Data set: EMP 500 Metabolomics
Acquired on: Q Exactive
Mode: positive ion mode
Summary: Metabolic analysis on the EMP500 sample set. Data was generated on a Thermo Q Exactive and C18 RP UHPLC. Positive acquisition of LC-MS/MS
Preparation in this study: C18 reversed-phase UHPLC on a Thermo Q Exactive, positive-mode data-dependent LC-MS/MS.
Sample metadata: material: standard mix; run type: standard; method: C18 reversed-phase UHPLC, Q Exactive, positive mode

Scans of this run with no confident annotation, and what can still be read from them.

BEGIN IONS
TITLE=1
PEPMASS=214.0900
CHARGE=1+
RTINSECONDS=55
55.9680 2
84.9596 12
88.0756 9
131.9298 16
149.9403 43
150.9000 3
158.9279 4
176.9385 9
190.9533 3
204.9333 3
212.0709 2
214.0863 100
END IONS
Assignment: Reads as inorganic or metal-containing ion.

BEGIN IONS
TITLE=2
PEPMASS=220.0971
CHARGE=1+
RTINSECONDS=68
59.0498 5 C3H7O+ loss of C9H7NO2
67.0389 4
79.0297 3
87.0440 100 C4H7O2+ loss of C8H7NO
88.0475 5
90.9767 22
95.0492 18 C6H7O+ loss of C6H7NO2
141.0004 5
154.8496 4
178.0865 4 C10H12NO2+ loss of C2H2O
186.1850 4
192.1030 14
202.0869 6 C12H12NO2+ loss of H2O
220.0973 84 C12H14NO3+ (precursor)
END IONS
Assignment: Ion formula C12H14NO3+; adduct and structure open. A better scan would help confirm this.

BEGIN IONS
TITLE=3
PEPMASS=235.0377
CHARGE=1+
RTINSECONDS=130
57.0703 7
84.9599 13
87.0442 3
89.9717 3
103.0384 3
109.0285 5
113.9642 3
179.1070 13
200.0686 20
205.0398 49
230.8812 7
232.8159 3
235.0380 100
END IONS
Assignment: By mass alone: 109.0285 C6H5O2+, 103.0384 C4H7O3+, 87.0442 C4H7O2+, 57.0703 C4H9+. Candidate ion formulas, none certain: C10H8ClN4O+ 0.11.

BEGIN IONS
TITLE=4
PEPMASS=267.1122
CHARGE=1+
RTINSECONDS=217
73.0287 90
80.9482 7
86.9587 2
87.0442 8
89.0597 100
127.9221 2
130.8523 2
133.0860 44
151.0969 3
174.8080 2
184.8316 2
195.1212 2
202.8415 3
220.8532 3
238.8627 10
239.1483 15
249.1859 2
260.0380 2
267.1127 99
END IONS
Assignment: By mass alone: 89.0597 C4H9O2+, 87.0442 C4H7O2+, 73.0287 C3H5O2+.

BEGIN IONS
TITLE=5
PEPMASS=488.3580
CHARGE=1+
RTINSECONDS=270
50.0184 4
57.0704 35 C4H9+ (piece *C(C)(C)C)
73.0286 52 C3H5O2+
80.9480 31
82.9164 5
84.1202 5
87.0443 6 C4H7O2+
89.0597 100
121.0650 33 C8H9O+
133.0858 64
162.7985 6
165.0912 40 C10H13O2+
177.1119 12
209.1154 6
233.1913 22
259.1390 7
277.2161 11
359.2072 42 C18H31O7+ (piece *c1ccc(OCCOCCOCCOCCOCCOCCO)cc1)
471.3295 10 C26H47O7+ loss of NH3
END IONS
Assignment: Likely CC(C)(C)CC(C)(C)c1ccc(OCCOCCOCCOCCOCCOCCO)cc1 (C26H46O7, [M+NH4]+). Class: Benzene and substituted derivatives.
Structure candidates for C26H46O7 [M+NH4]+, most likely first: CC(C)(C)CC(C)(C)c1ccc(OCCOCCOCCOCCOCCOCCO)cc1, p=76%; other, p=24%

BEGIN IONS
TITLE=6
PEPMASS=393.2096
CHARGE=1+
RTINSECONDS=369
71.1002 2
73.0288 15 C3H5O2+
89.0599 12 C4H9O2+ (piece *CCOCCO)
149.0235 3 C8H5O3+
150.0268 4
322.2512 4
393.2098 100 C16H34NaO9+ (precursor)
END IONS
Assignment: Likely Octaethylene glycol, OCCOCCOCCOCCOCCOCCOCCOCCO (C16H34O9, [M+Na]+). Class: Organooxygen compounds. Another ion of the same compound would help confirm this.

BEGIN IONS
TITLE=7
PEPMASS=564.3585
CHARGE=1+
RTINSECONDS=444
80.9483 2
87.0443 11 C4H7O2+
89.0597 100 C4H9O2+ (piece *CCOCCO)
90.9765 19
110.0218 2
118.8413 2
133.0858 56
137.0585 2
138.9489 2
158.9646 8
162.9988 2
168.0532 2
177.1125 13 C8H17O4+ (piece *CCOCCOCCOCCO)
226.9530 3
231.1348 2
251.8787 2
474.2880 2
547.3265 2
END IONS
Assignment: Likely dodecaethylene glycol, OCCOCCOCCOCCOCCOCCOCCOCCOCCOCCOCCOCCO (C24H50O13, [M+NH4]+). Class: Organooxygen compounds. A better scan would help confirm this.
Structure candidates for C24H50O13 [M+NH4]+, most likely first: dodecaethylene glycol, OCCOCCOCCOCCOCCOCCOCCOCCOCCOCCOCCOCCO, p=73%; other, p=27%
